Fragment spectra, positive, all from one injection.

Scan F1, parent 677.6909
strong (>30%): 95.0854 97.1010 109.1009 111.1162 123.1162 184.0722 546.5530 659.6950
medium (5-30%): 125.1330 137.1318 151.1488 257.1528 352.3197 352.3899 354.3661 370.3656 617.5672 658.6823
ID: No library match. No formula scored well. Low-mass fragments fit 151.1488 C11H19+, 137.1318 C10H17+, 125.1330 C9H17+, 123.1162 C9H15+, 111.1162 C8H15+, 109.1009 C8H13+, 97.1010 C7H13+, 95.0854 C7H11+. Eluted at 4027 s.

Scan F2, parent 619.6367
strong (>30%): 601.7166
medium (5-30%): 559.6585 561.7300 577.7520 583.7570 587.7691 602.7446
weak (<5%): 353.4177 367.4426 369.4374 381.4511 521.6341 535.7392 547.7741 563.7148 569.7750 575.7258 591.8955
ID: Ion formula C42H83O2+; adduct and structure open. This scan alone may not settle the call. Eluted at 4032 s.

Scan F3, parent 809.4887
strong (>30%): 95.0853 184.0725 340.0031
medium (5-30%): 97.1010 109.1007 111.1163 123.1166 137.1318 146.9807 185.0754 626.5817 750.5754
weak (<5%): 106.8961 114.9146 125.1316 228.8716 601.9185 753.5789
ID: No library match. No formula scored well. Low-mass fragments fit 137.1318 C10H17+, 123.1166 C9H15+, 111.1163 C8H15+, 109.1007 C8H13+, 97.1010 C7H13+, 95.0853 C7H11+. Eluted at 4040 s.

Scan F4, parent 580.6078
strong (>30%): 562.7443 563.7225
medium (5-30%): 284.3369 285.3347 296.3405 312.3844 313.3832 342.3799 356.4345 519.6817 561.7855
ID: Reads as inorganic or metal-containing ion. This scan alone may not settle the call. Eluted at 4053 s.

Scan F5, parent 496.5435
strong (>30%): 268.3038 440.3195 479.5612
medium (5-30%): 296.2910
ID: Ion formula probably C33H70NO+. Eluted at 4054 s.

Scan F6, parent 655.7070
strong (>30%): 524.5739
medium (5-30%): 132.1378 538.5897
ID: Reads as inorganic or metal-containing ion. Eluted at 4058 s.

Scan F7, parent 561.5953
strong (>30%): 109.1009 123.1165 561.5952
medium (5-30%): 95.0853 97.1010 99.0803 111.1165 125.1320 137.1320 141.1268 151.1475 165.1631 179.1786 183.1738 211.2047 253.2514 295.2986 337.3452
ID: Ion formula probably C39H77O+. Eluted at 4064 s.
Peaks: m/z 561.5952 C39H77O+ precursor; m/z 337.3452 C23H45O+; m/z 295.2986 C20H39O+; m/z 253.2514 C17H33O+; m/z 211.2047 C14H27O+; m/z 183.1738 C12H23O+; m/z 179.1786 C13H23+; m/z 165.1631 C12H21+; m/z 151.1475 C11H19+; m/z 141.1268 C9H17O+; m/z 137.1320 C10H17+; m/z 125.1320 C9H17+; m/z 123.1165 C9H15+; m/z 111.1165 C8H15+; m/z 109.1009 C8H13+; m/z 99.0803 C6H11O+; m/z 97.1010 C7H13+; m/z 95.0853 C7H11+
Ranked candidates for C39H76O [M+H]+: nonatriacont-30-en-2-one, CCCCCCCCC=CCCCCCCCCCCCCCCCCCCCCCCCCCCCC(C)=O, p=35%; something else, p=65%

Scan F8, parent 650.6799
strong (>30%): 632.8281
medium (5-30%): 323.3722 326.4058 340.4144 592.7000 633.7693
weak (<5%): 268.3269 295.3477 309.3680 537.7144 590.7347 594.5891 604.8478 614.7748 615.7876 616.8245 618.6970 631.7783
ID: Ion formula probably C43H88NO2+. This scan alone may not settle the call. Eluted at 4067 s.

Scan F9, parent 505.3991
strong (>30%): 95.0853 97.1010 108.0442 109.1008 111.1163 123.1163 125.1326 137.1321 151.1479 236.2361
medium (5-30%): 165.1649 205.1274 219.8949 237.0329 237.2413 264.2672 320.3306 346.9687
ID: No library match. Formula candidates: C30H53N2O4+ (78% of fragment height). Low-mass fragments fit 151.1479 C11H19+, 137.1321 C10H17+, 125.1326 C9H17+, 123.1163 C9H15+, 111.1163 C8H15+, 109.1008 C8H13+, 97.1010 C7H13+, 95.0853 C7H11+. Eluted at 4070 s.

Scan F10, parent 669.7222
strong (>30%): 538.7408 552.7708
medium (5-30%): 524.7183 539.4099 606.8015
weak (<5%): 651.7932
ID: Reads as inorganic or metal-containing ion. This scan alone may not settle the call. Eluted at 4077 s.

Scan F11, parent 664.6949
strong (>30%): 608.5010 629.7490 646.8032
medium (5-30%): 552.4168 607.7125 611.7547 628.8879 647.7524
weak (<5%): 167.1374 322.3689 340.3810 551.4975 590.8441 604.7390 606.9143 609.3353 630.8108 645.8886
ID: Ion formula probably C44H90NO2+. This scan alone may not settle the call. Some main peaks are unassigned, so the spectrum may be mixed. Eluted at 4086 s.

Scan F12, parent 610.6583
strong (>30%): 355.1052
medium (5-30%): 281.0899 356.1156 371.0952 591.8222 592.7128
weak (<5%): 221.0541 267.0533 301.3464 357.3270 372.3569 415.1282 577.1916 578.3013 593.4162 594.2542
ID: Reads as siloxane background ion. This scan alone may not settle the call. Eluted at 4091 s.

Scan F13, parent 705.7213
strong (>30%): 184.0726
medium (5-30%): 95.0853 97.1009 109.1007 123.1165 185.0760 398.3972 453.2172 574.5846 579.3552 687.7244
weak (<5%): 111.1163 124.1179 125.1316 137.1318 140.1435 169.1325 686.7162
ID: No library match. No formula scored well. Low-mass fragments fit 123.1165 C9H15+, 109.1007 C8H13+, 97.1009 C7H13+, 95.0853 C7H11+. Eluted at 4092 s.

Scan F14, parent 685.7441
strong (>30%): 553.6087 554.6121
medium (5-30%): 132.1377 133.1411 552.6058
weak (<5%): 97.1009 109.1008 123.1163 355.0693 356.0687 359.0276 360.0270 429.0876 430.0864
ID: Reads as inorganic or metal-containing ion. This scan alone may not settle the call. Eluted at 4096 s.

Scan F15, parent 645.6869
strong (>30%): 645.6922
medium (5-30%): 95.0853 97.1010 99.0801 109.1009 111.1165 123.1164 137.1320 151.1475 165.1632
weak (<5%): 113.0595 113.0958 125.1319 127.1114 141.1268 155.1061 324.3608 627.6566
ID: Ion formula probably C45H89O+. Eluted at 4105 s.
Peaks: m/z 645.6922 C45H89O+ precursor; m/z 165.1632 C12H21+; m/z 151.1475 C11H19+; m/z 141.1268 C9H17O+; m/z 137.1320 C10H17+; m/z 127.1114 C8H15O+; m/z 125.1319 C9H17+; m/z 123.1164 C9H15+; m/z 113.0958 C7H13O+; m/z 111.1165 C8H15+; m/z 109.1009 C8H13+; m/z 99.0801 C6H11O+; m/z 97.1010 C7H13+; m/z 95.0853 C7H11+

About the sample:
Organism or sample type: Homo sapiens
Acquired on: LTQ Orbitrap Velos
This injection: material: primary lung fibroblasts; method: lipidomics LC-MS/MS, HSST3 column, positive mode; time: 0 h; treatment: mock infection (control)
Project: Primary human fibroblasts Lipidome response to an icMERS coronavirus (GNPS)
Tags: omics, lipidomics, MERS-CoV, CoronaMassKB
